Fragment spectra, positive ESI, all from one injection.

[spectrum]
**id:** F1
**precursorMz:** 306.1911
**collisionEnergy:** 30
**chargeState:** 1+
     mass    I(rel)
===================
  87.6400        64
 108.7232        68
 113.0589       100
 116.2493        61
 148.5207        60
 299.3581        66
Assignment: Ion formula probably C14H28NO6+. A better scan would help confirm this. Some main peaks are unassigned, so the spectrum may be mixed. tR 450 s.

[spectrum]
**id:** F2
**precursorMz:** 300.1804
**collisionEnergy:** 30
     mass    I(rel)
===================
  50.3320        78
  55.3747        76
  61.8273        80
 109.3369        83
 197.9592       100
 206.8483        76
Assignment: Ion formula probably C15H26NO5+. A better scan would help confirm this. Some main peaks are unassigned, so the spectrum may be mixed. tR 450 s.

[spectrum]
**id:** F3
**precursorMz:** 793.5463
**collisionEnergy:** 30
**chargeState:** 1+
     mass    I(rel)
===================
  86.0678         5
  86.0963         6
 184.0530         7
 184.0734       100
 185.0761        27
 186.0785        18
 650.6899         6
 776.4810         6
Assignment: Ion formula probably C44H78N2O8P+. Another ion of the same compound would help confirm this. (p = 0.55). tR 449 s.

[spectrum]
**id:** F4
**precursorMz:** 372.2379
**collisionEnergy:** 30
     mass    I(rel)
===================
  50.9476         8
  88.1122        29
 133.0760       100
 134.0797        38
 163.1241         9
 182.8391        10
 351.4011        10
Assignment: Small ions: 133.0760 C8H9N2+, 88.1122 C5H14N+. No formula scored well. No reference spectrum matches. The spectrum may be mixed. tR 451 s.

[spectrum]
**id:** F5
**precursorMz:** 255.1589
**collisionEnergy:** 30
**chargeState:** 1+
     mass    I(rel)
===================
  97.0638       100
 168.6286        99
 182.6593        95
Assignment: Ion formula probably C14H23O4+. A better scan would help confirm this. Some main peaks are unassigned, so the spectrum may be mixed. The spectrum may be mixed. tR 449 s.

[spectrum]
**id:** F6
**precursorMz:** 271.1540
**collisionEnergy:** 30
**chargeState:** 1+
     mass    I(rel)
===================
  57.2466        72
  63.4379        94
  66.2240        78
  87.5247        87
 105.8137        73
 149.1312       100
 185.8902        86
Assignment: Ion formula probably C14H23O5+. Another ion of the same compound would help confirm this. Some main peaks are unassigned, so the spectrum may be mixed. tR 451 s.

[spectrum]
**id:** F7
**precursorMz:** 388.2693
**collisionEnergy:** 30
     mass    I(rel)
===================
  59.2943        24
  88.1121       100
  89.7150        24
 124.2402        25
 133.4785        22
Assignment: Ion formula probably C20H38NO6+. A better scan would help confirm this. (p = 0.88) The spectrum may be mixed. tR 452 s.

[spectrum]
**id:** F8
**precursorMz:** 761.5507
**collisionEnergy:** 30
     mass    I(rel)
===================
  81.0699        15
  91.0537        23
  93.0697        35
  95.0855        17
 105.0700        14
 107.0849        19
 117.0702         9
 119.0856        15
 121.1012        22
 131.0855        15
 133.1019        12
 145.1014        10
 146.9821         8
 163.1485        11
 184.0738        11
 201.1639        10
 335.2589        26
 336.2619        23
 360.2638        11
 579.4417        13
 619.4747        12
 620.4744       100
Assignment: Small ions: 131.0855 C10H11+, 121.1012 C9H13+, 119.0856 C9H11+, 107.0849 C8H11+, 95.0855 C7H11+, 93.0697 C7H9+, 91.0537 C7H7+, 81.0699 C6H9+. No formula scored well. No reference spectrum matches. The spectrum may be mixed. tR 451 s.

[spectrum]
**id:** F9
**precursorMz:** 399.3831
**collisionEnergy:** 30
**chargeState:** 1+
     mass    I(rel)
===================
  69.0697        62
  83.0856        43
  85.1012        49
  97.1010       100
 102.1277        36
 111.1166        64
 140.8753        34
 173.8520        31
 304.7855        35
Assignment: Peaks explained: 111.1166 C8H15+, 97.1010 C7H13+, 85.1012 C6H13+, 83.0856 C6H11+, 69.0697 C5H9+. Ion C25H51O3+, likely [M+H]+ of C25H50O3; structure open. (p = 0.74). tR 450 s.
Chance of each structure for C25H50O3 [M+H]+: Methyl (2R)-2-hydroxytetracosanoate, CCCCCCCCCCCCCCCCCCCCCCC(O)C(=O)OC 0.11; 2-hydroxypentacosanoic acid, CCCCCCCCCCCCCCCCCCCCCCCC(O)C(=O)O 0.08; 13-hydroxypentacosanoic acid, CCCCCCCCCCCCC(O)CCCCCCCCCCCC(=O)O (in silico) 0.04; something else 0.77

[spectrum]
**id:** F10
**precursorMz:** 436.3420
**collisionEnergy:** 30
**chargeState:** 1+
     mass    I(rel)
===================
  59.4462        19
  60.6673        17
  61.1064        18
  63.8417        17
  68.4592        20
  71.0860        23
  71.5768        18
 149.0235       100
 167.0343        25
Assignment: Assigned ions: 167.0343 C8H7O4+, 149.0235 C8H5O3+, 71.0860 C5H11+. Ion C26H46NO4+, likely [M+NH4]+ of C26H42O4; structure open. Class: Benzene and substituted derivatives. (p = 0.93). tR 450 s.
Chance of each structure for C26H42O4 [M+NH4]+: Dinonyl phthalate, CCCCCCCCCOC(=O)c1ccccc1C(=O)OCCCCCCCCC 0.11; Octyl decyl phthalate, CCCCCCCCCCOC(=O)c1ccccc1C(=O)OCCCCCCCC 0.05; 1-O-heptyl 2-O-undecyl benzene-1,2-dicarboxylate, CCCCCCCCCCCOC(=O)c1ccccc1C(=O)OCCCCCCC 0.04; bis(2-ethylheptyl) benzene-1,2-dicarboxylate, CCCCCC(CC)COC(=O)c1ccccc1C(=O)OCC(CC)CCCCC 0.03; something else 0.77

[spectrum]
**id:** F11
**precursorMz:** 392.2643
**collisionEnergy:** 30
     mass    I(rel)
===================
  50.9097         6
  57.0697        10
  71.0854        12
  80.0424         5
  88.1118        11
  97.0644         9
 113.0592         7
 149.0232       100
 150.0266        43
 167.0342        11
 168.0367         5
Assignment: Ion formula probably C19H38NO7+. Another ion of the same compound would help confirm this. (p = 0.77) The spectrum may be mixed. tR 450 s.

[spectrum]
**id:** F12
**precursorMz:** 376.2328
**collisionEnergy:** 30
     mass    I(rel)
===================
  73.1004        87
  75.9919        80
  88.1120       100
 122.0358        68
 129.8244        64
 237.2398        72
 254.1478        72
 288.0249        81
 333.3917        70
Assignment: Ion formula probably C18H34NO7+. A better scan would help confirm this. Some main peaks are unassigned, so the spectrum may be mixed. tR 450 s.

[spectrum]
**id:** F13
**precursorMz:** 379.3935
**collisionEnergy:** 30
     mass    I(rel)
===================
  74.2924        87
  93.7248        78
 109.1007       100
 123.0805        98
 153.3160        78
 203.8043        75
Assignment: Composition C26H51O+; not identified further. A better scan would help confirm this. Some main peaks are unassigned, so the spectrum may be mixed. The spectrum may be mixed. tR 450 s.

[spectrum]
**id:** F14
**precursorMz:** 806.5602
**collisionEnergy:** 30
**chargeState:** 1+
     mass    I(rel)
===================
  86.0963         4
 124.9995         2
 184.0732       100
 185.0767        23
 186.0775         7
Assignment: Likely the lipid PC 38:7 (C46H78NO8P, [M+H]+). The selected precursor is its M+2 isotope peak. (p = 0.77). tR 449 s.

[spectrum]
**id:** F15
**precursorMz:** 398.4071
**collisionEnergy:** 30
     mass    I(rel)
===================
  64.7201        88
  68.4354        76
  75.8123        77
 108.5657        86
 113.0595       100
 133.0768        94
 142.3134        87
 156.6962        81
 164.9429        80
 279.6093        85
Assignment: Ion formula probably C26H53O2+. The selected precursor is its M+1 isotope peak. The spectrum may be mixed. tR 450 s.

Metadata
Mass spectrometer: Thermo Orbitrap ID-X Tribrid
Run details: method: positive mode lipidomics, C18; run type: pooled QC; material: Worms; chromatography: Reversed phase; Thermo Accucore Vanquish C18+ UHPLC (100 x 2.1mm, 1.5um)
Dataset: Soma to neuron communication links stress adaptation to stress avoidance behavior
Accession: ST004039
